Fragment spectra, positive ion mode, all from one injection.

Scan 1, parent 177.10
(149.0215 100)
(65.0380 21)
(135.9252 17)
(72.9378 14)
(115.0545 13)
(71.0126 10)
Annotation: Likely inorganic or metal-containing ion. This scan alone may not settle the call. Observed at 605 s.

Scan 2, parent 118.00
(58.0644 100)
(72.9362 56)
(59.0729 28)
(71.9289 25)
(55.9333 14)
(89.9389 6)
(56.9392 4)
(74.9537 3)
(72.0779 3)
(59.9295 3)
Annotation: Likely inorganic or metal-containing ion. Observed at 605 s.

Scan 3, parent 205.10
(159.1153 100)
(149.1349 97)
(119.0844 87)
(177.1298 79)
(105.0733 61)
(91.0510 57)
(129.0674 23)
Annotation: Likely inorganic or metal-containing ion. This scan alone may not settle the call. Observed at 605 s.

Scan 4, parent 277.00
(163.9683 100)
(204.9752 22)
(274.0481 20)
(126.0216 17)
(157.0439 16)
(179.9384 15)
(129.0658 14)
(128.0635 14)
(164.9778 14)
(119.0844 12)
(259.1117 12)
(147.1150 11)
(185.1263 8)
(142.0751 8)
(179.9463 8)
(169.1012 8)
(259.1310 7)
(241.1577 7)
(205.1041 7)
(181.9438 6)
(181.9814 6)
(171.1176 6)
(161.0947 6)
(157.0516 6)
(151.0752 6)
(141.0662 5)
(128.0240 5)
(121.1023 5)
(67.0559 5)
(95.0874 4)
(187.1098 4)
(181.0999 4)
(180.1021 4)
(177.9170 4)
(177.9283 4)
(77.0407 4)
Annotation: Likely inorganic or metal-containing ion. This scan alone may not settle the call. Observed at 605 s.

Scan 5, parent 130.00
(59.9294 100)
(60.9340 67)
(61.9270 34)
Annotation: Likely inorganic or metal-containing ion. Observed at 605 s.

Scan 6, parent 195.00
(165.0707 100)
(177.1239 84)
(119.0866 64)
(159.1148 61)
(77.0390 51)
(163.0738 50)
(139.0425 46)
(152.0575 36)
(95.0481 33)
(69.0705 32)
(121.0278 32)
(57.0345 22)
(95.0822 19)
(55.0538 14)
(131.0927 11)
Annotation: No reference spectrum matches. Formula: undetermined. Observed at 606 s.

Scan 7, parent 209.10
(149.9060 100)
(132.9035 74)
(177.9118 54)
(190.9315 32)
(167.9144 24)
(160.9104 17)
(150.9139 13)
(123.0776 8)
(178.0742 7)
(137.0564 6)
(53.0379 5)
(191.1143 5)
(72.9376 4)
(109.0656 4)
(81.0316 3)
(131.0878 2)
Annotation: Likely inorganic or metal-containing ion. Observed at 606 s.

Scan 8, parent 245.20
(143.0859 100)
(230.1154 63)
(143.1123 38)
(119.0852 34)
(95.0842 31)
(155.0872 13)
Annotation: Likely inorganic or metal-containing ion. This scan alone may not settle the call. Observed at 606 s.

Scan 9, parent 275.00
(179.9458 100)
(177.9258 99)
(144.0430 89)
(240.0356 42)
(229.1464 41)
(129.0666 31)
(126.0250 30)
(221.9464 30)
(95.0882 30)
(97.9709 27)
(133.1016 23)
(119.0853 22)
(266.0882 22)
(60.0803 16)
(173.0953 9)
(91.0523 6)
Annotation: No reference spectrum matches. Formula: undetermined. Fragments with one fitting formula: 60.0803 C3H10N+. Observed at 606 s.

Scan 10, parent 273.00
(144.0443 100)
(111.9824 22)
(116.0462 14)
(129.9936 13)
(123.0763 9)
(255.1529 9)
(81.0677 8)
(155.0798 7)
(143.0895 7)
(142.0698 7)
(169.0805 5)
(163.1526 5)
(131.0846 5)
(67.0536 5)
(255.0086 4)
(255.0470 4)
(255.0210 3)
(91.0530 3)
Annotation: Likely inorganic or metal-containing ion. This scan alone may not settle the call. Observed at 606 s.

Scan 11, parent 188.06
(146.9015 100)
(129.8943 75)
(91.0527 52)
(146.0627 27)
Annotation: Likely inorganic or metal-containing ion. This scan alone may not settle the call. Observed at 606 s.

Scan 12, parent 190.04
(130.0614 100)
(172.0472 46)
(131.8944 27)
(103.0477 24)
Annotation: Likely inorganic or metal-containing ion. This scan alone may not settle the call. Observed at 607 s.

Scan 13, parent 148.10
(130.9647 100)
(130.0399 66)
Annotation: Likely inorganic or metal-containing ion. This scan alone may not settle the call. Observed at 607 s.

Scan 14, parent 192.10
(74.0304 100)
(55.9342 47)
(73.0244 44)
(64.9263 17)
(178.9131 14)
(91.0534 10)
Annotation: Likely inorganic or metal-containing ion. This scan alone may not settle the call. Observed at 607 s.

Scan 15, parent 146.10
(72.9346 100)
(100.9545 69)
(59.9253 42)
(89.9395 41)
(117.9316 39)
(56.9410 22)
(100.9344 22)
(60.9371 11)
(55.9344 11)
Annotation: Likely inorganic or metal-containing ion. Observed at 607 s.

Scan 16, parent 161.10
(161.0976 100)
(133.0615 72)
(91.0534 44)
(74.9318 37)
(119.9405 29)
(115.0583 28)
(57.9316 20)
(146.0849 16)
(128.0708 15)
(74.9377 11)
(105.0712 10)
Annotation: Likely inorganic or metal-containing ion. This scan alone may not settle the call. Observed at 607 s.

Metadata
Organism: Mus musculus
Mass spectrometer: ABI Sciex 5600 TripleTOF
Study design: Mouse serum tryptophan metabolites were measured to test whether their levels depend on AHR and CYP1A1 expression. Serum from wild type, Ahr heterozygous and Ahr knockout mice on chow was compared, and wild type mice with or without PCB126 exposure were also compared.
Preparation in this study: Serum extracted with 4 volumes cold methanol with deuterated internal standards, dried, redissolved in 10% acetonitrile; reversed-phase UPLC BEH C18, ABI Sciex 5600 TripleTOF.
Genotype: Ahr heterozygous (Ahr+/-)
Treatment: none (chow diet)
Material: serum
This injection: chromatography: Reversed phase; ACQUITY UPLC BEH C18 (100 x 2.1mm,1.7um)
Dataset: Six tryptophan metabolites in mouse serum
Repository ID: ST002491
